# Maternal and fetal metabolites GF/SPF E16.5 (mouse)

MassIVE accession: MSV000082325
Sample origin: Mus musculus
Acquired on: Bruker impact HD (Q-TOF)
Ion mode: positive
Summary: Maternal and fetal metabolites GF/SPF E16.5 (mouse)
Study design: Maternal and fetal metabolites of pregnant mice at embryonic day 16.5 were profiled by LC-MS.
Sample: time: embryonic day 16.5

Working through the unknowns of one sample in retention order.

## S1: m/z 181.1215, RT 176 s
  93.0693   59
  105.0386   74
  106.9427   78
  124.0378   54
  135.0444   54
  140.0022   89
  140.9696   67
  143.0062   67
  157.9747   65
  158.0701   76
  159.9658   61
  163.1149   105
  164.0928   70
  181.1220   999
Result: Tentative composition C11H17O2+. A better scan would help confirm this.

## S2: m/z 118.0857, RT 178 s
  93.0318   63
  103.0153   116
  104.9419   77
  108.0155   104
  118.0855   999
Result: Tentative composition C5H12NO2+.

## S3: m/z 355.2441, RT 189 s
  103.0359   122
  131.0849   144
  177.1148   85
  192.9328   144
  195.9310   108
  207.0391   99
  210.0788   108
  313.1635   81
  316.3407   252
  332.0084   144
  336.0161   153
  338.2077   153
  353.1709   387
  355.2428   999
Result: Tentative composition C18H36NaO5+. This ion alone may not settle the call.
